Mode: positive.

{"Title": "F1", "SelectedIonMz": 471.3112, "ChargeState": "1+", "ms2": {"81.070": [17, "C6H9+"], "93.070": [13, "C7H9+"], "95.086": [25, "C7H11+"], "105.070": [16, "C8H9+"], "107.086": [24, "C8H11+"], "109.101": [16, "C8H13+"], "119.086": [23, "C9H11+"], "121.101": 17, "123.117": [7, "C9H15+"], "131.086": [11, "C10H11+"], "133.102": 23, "135.117": [12, "C10H15+"], "137.046": 19, "145.102": [24, "C11H13+"], "147.117": [19, "C11H15+"], "149.133": [9, "C11H17+"], "157.101": [10, "C12H13+"], "159.117": [24, "C12H15+"], "161.133": [24, "C12H17+"], "163.148": [8, "C12H19+"], "171.117": [10, "C13H15+"], "173.133": [27, "C13H17+"], "175.149": [13, "C13H19+"], "185.133": [10, "C14H17+"], "187.149": [18, "C14H19+"], "189.164": [9, "C14H21+"], "191.144": [8, "C13H19O+"], "199.149": [9, "C15H19+"], "201.164": [15, "C15H21+"], "217.159": [7, "C15H21O+"], "219.138": [11, "C14H19O2+"], "407.295": [7, "C28H39O2+ loss of CH2O2 + H2O"], "425.305": [11, "C28H41O3+ loss of CH2O2"], "431.277": 100, "432.280": 14, "453.301": [7, "C29H41O4+ loss of H2O"]}}
Assignment: C29H43O5+; most likely C29H42O5 as [M+H]+. No structure assigned. Retention 3.8 min.

{"Title": "F2", "SelectedIonMz": 834.6105, "ChargeState": "1+", "ms2": {"81.070": [5, "C6H9+"], "86.097": 6, "95.086": 3, "105.070": 3, "107.086": 3, "109.101": 3, "120.081": 3, "121.102": 3, "131.086": 3, "133.102": 3, "135.117": [4, "C10H15+"], "145.102": [4, "C11H13+"], "147.117": [6, "C11H15+"], "149.133": 3, "159.117": [15, "C12H15+"], "161.133": [8, "C12H17+"], "173.133": [6, "C13H17+"], "175.149": 3, "181.123": 3, "187.149": 3, "193.123": 4, "195.139": 3, "199.149": 4, "207.138": 3, "213.164": [5, "C16H21+"], "319.242": [5, "C24H31+"], "337.253": [15, "C24H33O+"], "338.256": 4, "353.247": 3, "355.263": [100, "C24H35O2+"], "356.267": 24, "373.274": [65, "C24H37O3+"], "374.277": 16, "391.285": [5, "C24H39O4+"], "426.322": 3, "427.245": 3}}
Assignment: Ion formula probably C48H84NO10+. Retention 3.9 min.

{"Title": "F3", "SelectedIonMz": 289.2372, "ChargeState": "1+", "ms2": {"55.055": [26, "C4H7+"], "57.070": [15, "C4H9+"], "67.055": [25, "C5H7+"], "69.070": [71, "C5H9+"], "79.054": [10, "C6H7+"], "81.070": [65, "C6H9+"], "83.086": [60, "C6H11+"], "91.054": [14, "C7H7+ loss of C9H26O4"], "93.070": [100, "C7H9+ loss of C9H24O4"], "95.086": [71, "C7H11+ loss of C9H22O4"], "97.065": [11, "C6H9O+ loss of C10H24O3"], "97.101": [68, "C7H13+ loss of C9H20O4"], "105.070": [18, "C8H9+ loss of C8H24O4"], "107.086": [33, "C8H11+ loss of C8H22O4"], "109.101": [36, "C8H13+ loss of C8H20O4"], "111.081": [10, "C7H11O+ loss of C9H22O3"], "111.117": [36, "C8H15+ loss of C8H18O4"], "119.086": [24, "C9H11+ loss of C7H22O4"], "121.102": 55, "123.117": [23, "C9H15+ loss of C7H18O4"], "133.102": 29, "135.117": [45, "C10H15+ loss of C6H18O4"], "137.133": [14, "C10H17+ loss of C6H16O4"], "139.112": [11, "C9H15O+ loss of C7H18O3"], "147.117": [31, "C11H15+ loss of C5H18O4"], "149.133": [14, "C11H17+ loss of C5H16O4"], "151.112": [12, "C10H15O+ loss of C6H18O3"], "151.148": [11, "C11H19+ loss of C5H14O4"], "153.128": [12, "C10H17O+ loss of C6H16O3"], "161.133": 24, "165.128": 12, "175.149": [13, "C13H19+ loss of C3H14O4"], "217.195": [56, "C16H25+ loss of H8O4"], "218.199": 10, "235.206": [44, "C16H27O+ loss of 3 H2O"], "253.216": [31, "C16H29O2+ loss of 2 H2O"]}}
Assignment: C16H33O4+; most likely C16H32O4 as [M+H]+. No structure assigned. Class: Fatty Acyls. Retention 3.9 min.
Possible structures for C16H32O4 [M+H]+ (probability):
  10,16-dihydroxyhexadecanoic acid, O=C(O)CCCCCCCCC(O)CCCCCCO: 0.13
  9,16-dihydroxy-palmitic acid, O=C(O)CCCCCCCC(O)CCCCCCCO: 0.05
  11,16-dihydroxyhexadecanoic acid, O=C(O)CCCCCCCCCC(O)CCCCCO: 0.03
  not listed: 0.79

{"Title": "F4", "SelectedIonMz": 303.1705, "ChargeState": "1+", "ms2": {"69.070": 2, "81.070": [4, "C6H9+"], "93.070": 3, "95.086": 4, "105.070": 2, "107.086": 3, "109.065": 2, "109.101": 3, "119.086": 3, "120.081": 2, "121.102": 3, "123.117": 2, "124.076": [7, "C7H10NO+ loss of C10H13NO2"], "133.102": 2, "134.097": 2, "135.117": 2, "138.092": 2, "148.076": [7, "C9H10NO+ loss of C8H13NO2"], "151.076": [4, "C9H11O2+ loss of C8H12N2O"], "166.087": [16, "C9H12NO2+ loss of C8H11NO"], "167.090": 2, "174.092": 2, "180.102": [20, "C10H14NO2+ loss of C7H9NO"], "189.092": 3, "191.107": 2, "202.124": 2, "215.118": 3, "228.126": 3, "230.142": 6, "243.149": [100, "C15H19N2O+ loss of C2H4O2"], "244.153": 18, "257.165": 2, "267.149": 3, "285.160": [4, "C17H21N2O2+ loss of H2O"], "287.139": 2, "303.171": [98, "C17H23N2O3+ (precursor)"]}}
Assignment: [M+H]+ of C17H22N2O3; a weak lead is CCC1=C(C)C(=O)NC1=Cc1[nH]c(C)c(CCC(=O)O)c1C or something close to it. Class: Tetrapyrroles and derivatives. Retention 3.9 min.
Possible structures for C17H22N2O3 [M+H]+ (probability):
  CCC1=C(C)C(=O)NC1=Cc1[nH]c(C)c(CCC(=O)O)c1C: 0.29
  CCC1=C(CC)C(=Cc2[nH]cc(CCC(=O)O)c2C)NC1=O: 0.05
  CCC1=C(C)C(=O)NC1=Cc1cc(C)c(CCCC(=O)O)[nH]1: 0.04
  not listed: 0.62

{"Title": "F5", "SelectedIonMz": 394.2259, "ChargeState": "1+", "ms2": {"67.055": [56, "C5H7+"], "69.070": [27, "C5H9+"], "70.065": 69, "79.055": [20, "C6H7+"], "81.070": [76, "C6H9+"], "83.086": [16, "C6H11+"], "87.092": 31, "91.054": [20, "C7H7+"], "93.070": [36, "C7H9+"], "95.086": [64, "C7H11+"], "105.070": [25, "C8H9+"], "107.086": [32, "C8H11+"], "109.102": [42, "C8H13+"], "118.087": 74, "119.086": [21, "C9H11+"], "121.102": 32, "123.117": [22, "C9H15+"], "131.086": [20, "C10H11+"], "133.102": 22, "135.117": [25, "C10H15+"], "145.102": [20, "C11H13+"], "146.061": 34, "147.117": [21, "C11H15+"], "149.133": [15, "C11H17+"], "159.117": [22, "C12H15+"], "161.133": [19, "C12H17+"], "173.133": [17, "C13H17+"], "277.217": 35, "279.232": 29, "330.243": 17, "337.178": 100, "355.188": 85, "357.270": 25, "359.189": [25, "C18H31O5S+ loss of H2O + NH3"], "359.270": 31, "377.281": 40}}
Assignment: Ion formula C18H36NO6S+; adduct and structure open. This scan alone may not settle the call. Retention 3.9 min.

{"Title": "F6", "SelectedIonMz": 412.3063, "ChargeState": "1+", "ms2": {"67.055": [8, "C5H7+"], "81.070": [19, "C6H9+"], "91.054": [9, "C7H7+"], "93.070": [12, "C7H9+"], "95.086": [16, "C7H11+"], "105.070": [11, "C8H9+"], "107.086": [16, "C8H11+"], "109.102": [11, "C8H13+"], "119.086": [14, "C9H11+"], "121.102": 11, "131.086": [9, "C10H11+"], "133.102": 14, "135.117": [10, "C10H15+"], "145.102": [13, "C11H13+"], "147.117": [13, "C11H15+"], "157.101": [8, "C12H13+"], "158.027": 8, "159.117": [20, "C12H15+"], "161.133": [10, "C12H17+"], "171.117": [9, "C13H15+"], "173.133": [11, "C13H17+"], "182.100": 6, "185.133": [8, "C14H17+"], "199.149": [8, "C15H19+"], "213.164": [11, "C16H21+ loss of C7H21NO5"], "228.106": 53, "281.227": [6, "C21H29+ loss of C2H13NO5"], "300.127": 26, "323.237": [14, "C23H31O+ loss of H11NO4"], "337.252": 6, "341.248": [100, "C23H33O2+ loss of H9NO3"], "342.251": 30, "355.264": 21, "359.258": [33, "C23H35O3+ loss of 2 H2O + NH3"], "360.262": 8, "373.274": 8}}
Assignment: [M+NH4]+ of C23H38O5; best candidate, uncertain: Norcholic acid, CC(CC(=O)O)C1CCC2C3C(O)CC4CC(O)CCC4(C)C3CC(O)C12C. Class: Steroids and steroid derivatives. Retention 3.9 min.
Possible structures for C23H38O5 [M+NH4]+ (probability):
  Norcholic acid, CC(CC(=O)O)C1CCC2C3C(O)CC4CC(O)CCC4(C)C3CC(O)C12C: 0.50
  CC(CCC(=O)O)C1CCC2C1C(O)CC1C2C(O)CC2CC(O)CCC21C: 0.08
  CC(CCC(=O)O)C1CCC2C3C(O)CC4CC(O)CCC4C3CC(O)C12C: 0.05
  Noravicholic acid, CC(CC(=O)O)C1C(O)CC2C3C(O)CC4CC(O)CCC4(C)C3CCC21C: 0.04
  CC(CCC(=O)O)C1C(O)CC2C1CCC1C2C(O)CC2CC(O)CCC21C: 0.04
  not listed: 0.29

{"Title": "F7", "SelectedIonMz": 424.3061, "ChargeState": "1+", "ms2": {"81.070": [5, "C6H9+"], "95.086": [9, "C7H11+"], "121.102": 5, "143.086": [7, "C11H11+"], "145.102": [8, "C11H13+"], "157.101": [8, "C12H13+"], "159.117": [6, "C12H15+"], "171.117": [5, "C13H15+"], "183.117": [6, "C14H15+"], "185.133": [6, "C14H17+"], "197.133": [5, "C15H17+"], "199.149": [7, "C15H19+"], "209.133": [10, "C16H17+"], "211.149": [5, "C16H19+"], "225.164": [8, "C17H21+ loss of C7H21NO5"], "227.143": [11, "C16H19O+ loss of C8H23NO4"], "235.148": 20, "245.154": 19, "253.159": 20, "254.162": 4, "271.169": 32, "272.173": 7, "285.185": 7, "297.185": 9, "311.201": [6, "C21H27O2+ loss of C3H15NO3"], "317.227": 23, "318.230": 6, "335.237": [50, "C24H31O+ loss of H11NO4"], "336.241": 15, "353.248": [100, "C24H33O2+ loss of H9NO3"], "354.251": 30, "355.265": 5, "371.258": [38, "C24H35O3+ loss of 2 H2O + NH3"], "372.262": 10, "389.269": [22, "C24H37O4+ loss of H2O + NH3"], "390.272": 6}}
Assignment: [M+NH4]+ of C24H38O5; best candidate, uncertain: 7-Ketodeoxycholic acid, CC(CCC(=O)O)C1CCC2C3C(=O)CC4CC(O)CCC4(C)C3CC(O)C12C. Class: Steroids and steroid derivatives. Retention 3.9 min.
Possible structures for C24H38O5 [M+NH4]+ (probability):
  7-Ketodeoxycholic acid, CC(CCC(=O)O)C1CCC2C3C(=O)CC4CC(O)CCC4(C)C3CC(O)C12C: 0.67
  not listed: 0.33

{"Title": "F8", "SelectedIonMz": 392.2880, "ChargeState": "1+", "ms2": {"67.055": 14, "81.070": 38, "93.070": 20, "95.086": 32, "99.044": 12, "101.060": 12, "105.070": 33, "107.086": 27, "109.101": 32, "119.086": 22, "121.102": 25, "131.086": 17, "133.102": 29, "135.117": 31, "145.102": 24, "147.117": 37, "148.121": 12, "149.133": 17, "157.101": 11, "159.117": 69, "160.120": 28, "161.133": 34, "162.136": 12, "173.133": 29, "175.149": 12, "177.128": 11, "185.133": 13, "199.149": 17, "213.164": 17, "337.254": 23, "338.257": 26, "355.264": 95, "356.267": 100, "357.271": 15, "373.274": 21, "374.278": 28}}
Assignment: C24H39O4+; most likely C24H38O4 as [M+H]+. No structure assigned. Class: Steroids and steroid derivatives. What was isolated is the M+1 isotope of that ion. Retention 3.9 min.

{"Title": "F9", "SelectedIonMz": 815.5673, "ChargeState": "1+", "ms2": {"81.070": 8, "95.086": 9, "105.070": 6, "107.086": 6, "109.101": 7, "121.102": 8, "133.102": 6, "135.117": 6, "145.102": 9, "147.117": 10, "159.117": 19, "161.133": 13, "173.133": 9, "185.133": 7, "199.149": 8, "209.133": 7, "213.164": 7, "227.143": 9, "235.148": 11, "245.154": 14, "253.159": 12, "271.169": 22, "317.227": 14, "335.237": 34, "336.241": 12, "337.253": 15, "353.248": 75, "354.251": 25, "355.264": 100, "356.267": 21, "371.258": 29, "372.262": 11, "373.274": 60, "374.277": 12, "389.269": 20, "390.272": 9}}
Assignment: Small ions: 173.133 C13H17+, 161.133 C12H17+, 159.117 C12H15+, 147.117 C11H15+, 145.102 C11H13+, 135.117 C10H15+, 109.101 C8H13+, 107.086 C8H11+, 105.070 C8H9+, 95.086 C7H11+, 81.070 C6H9+. Retention 3.9 min.

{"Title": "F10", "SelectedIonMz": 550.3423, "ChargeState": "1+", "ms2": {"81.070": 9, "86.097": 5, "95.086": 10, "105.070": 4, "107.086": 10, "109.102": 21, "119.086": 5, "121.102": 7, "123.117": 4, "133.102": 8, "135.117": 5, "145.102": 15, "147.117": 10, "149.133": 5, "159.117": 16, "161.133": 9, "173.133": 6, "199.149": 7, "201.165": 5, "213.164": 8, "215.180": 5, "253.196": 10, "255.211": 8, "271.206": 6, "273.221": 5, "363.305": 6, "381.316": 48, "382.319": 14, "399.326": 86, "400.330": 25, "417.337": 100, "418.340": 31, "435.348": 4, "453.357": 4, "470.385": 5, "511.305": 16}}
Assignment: Ion formula C27H52NO8S+; adduct and structure open. Retention 3.9 min.

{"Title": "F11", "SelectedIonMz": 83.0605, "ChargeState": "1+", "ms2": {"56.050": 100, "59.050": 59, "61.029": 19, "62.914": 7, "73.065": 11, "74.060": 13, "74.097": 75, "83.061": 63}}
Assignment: [M+H]+ of C4H6N2; best candidate, uncertain: Fomepizole, Cc1cn[nH]c1. Some main peaks are unassigned, so the spectrum may be mixed. Retention 4.0 min.

{"Title": "F12", "SelectedIonMz": 830.5790, "ChargeState": "1+", "ms2": {"95.086": 2, "145.102": 3, "157.101": 2, "159.117": 2, "199.149": 3, "209.133": 3, "213.164": 3, "225.164": 3, "227.143": [5, "C16H19O+"], "231.175": 2, "235.148": [7, "C18H19+"], "243.138": [9, "C16H19O2+"], "245.154": [11, "C16H21O2+"], "246.157": 2, "253.159": [10, "C18H21O+"], "271.169": [18, "C18H23O2+"], "272.173": 4, "285.185": 3, "297.185": 4, "307.242": [7, "C23H31+"], "311.201": 2, "317.227": [12, "C24H29+"], "318.230": 3, "325.253": [4, "C23H33O+"], "335.237": [34, "C24H31O+"], "336.241": 8, "353.248": [100, "C24H33O2+"], "354.251": 25, "371.258": [48, "C24H35O3+"], "372.262": 12, "389.269": [62, "C24H37O4+"], "390.272": 16, "407.280": [40, "C24H39O5+"], "408.283": 11, "424.306": [11, "C24H42NO5+"], "425.310": 2}}
Assignment: Likely 3-Dehydrocholic acid, CC(CCC(=O)O)C1CCC2C3C(O)CC4CC(=O)CCC4(C)C3CC(O)C12C or a close isomer (C24H38O5, [2M+NH4]+). Another ion of the same compound would help confirm this. Retention 4.0 min.

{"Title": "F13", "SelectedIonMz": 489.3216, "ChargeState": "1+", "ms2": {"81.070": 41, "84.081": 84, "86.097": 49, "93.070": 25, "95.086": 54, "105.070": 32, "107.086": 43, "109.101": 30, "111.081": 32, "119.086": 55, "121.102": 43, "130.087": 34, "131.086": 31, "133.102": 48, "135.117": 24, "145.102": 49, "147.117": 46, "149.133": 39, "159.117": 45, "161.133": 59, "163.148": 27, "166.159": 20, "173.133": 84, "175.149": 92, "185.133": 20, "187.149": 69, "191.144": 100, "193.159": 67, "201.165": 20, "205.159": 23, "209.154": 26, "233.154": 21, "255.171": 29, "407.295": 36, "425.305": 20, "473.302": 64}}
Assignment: Losses from the precursor: CH2O2 + H2O to 425.305. Small ions: 173.133 C13H17+, 166.159 C11H20N+, 163.148 C12H19+, 161.133 C12H17+, 159.117 C12H15+, 149.133 C11H17+, 147.117 C11H15+, 145.102 C11H13+, 135.117 C10H15+, 131.086 C10H11+, 130.087 C6H12NO2+, 119.086 C9H11+, 111.081 C7H11O+, 109.101 C8H13+, 107.086 C8H11+, 105.070 C8H9+, 95.086 C7H11+, 93.070 C7H9+, 86.097 C5H12N+, 84.081 C5H10N+, 81.070 C6H9+. Commonly read as 86.097 (leucine or isoleucine immonium), 84.081 (lysine or pipecolate immonium), though other structures fit. Retention 4.0 min.

{"Title": "F14", "SelectedIonMz": 429.2613, "ChargeState": "1+", "ms2": {"67.055": [2, "C5H7+"], "69.070": [2, "C5H9+"], "81.070": [5, "C6H9+"], "93.070": [3, "C7H9+"], "95.086": [5, "C7H11+"], "105.070": [3, "C8H9+"], "107.086": [3, "C8H11+"], "109.102": [3, "C8H13+"], "119.086": [3, "C9H11+"], "121.102": 4, "123.044": [7, "C7H7O2+"], "126.022": 15, "131.086": [2, "C10H11+"], "133.065": [2, "C9H9O+"], "133.102": 3, "135.117": [3, "C10H15+"], "137.046": 2, "145.102": [4, "C11H13+"], "147.117": [3, "C11H15+"], "149.133": [2, "C11H17+"], "157.101": [3, "C12H13+"], "159.117": [4, "C12H15+"], "161.133": [2, "C12H17+"], "171.117": [2, "C13H15+"], "173.133": [2, "C13H17+"], "177.128": [2, "C12H17O+"], "185.133": [2, "C14H17+"], "211.149": [2, "C16H19+"], "213.164": [2, "C16H21+"], "305.212": [2, "C19H29O3+ loss of C5H9NaO2"], "335.237": [5, "C24H31O+ loss of H7NaO4"], "353.248": [10, "C24H33O2+ loss of H5NaO3"], "371.258": 6, "389.270": [2, "C24H37O4+ loss of HNaO"], "411.290": 2, "429.262": [100, "C24H38NaO5+ (precursor)"]}}
Assignment: C24H38NaO5+; most likely C24H38O5 as [M+Na]+. No structure assigned. Class: Steroids and steroid derivatives. Retention 4.0 min.

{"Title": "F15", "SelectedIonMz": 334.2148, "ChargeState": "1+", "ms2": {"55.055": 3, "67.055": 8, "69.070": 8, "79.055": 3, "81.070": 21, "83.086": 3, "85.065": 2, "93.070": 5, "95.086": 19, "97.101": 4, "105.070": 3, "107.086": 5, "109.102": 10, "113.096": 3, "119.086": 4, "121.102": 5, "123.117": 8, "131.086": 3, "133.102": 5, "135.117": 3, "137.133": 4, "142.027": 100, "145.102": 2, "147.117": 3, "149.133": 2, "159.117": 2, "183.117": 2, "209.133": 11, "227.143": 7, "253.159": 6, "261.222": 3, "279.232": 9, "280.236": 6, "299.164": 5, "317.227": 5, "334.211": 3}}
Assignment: Small ions: 123.117 C9H15+, 109.102 C8H13+, 107.086 C8H11+, 95.086 C7H11+, 93.070 C7H9+, 81.070 C6H9+, 69.070 C5H9+, 67.055 C5H7+. Retention 4.0 min.

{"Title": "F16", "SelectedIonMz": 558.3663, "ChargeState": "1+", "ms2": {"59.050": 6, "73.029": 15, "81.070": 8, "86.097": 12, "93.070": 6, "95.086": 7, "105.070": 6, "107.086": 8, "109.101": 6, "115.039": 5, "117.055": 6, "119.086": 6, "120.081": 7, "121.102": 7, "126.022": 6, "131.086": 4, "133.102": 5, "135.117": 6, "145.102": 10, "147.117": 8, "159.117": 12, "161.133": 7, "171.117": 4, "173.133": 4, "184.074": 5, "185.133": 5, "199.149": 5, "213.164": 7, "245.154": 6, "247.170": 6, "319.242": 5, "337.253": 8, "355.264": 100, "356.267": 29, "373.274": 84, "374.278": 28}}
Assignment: C29H52NO9+; most likely C29H48O9 as [M+NH4]+. No structure assigned. Some main peaks are unassigned, so the spectrum may be mixed. Retention 4.0 min.

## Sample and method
Organism: Mus musculus
MS platform: Q-Exactive
Material: feces
Data set: assorted dataset
